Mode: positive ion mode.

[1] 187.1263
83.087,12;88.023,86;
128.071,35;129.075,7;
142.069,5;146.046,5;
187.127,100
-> Low-mass fragments fit 83.087 C6H11+. No formula scored well. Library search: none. It comes off at 6.6 min.

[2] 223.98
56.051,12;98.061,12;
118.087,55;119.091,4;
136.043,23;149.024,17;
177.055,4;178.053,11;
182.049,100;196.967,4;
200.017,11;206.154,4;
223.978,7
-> No formula scored well. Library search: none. It comes off at 6.6 min.

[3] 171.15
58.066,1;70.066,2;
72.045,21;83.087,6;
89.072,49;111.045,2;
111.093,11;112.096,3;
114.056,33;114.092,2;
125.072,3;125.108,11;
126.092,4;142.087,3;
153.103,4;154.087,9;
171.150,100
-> Low-mass fragments fit 126.092 C7H12NO+, 125.108 C7H13N2+, 111.093 C6H11N2+, 89.072 C3H9N2O+. No formula scored well. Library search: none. It comes off at 6.7 min.

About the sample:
Source: Avena barbata
Acquired on: Q Exactive
Preparation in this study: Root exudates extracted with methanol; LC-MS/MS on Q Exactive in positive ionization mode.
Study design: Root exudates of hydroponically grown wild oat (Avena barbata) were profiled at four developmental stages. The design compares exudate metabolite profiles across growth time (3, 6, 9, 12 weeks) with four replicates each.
Method: positive mode, MS/MS, Q Exactive
Material: root exudate
Extract: methanol
Time: 12 weeks
Setting: hydroponic culture
Data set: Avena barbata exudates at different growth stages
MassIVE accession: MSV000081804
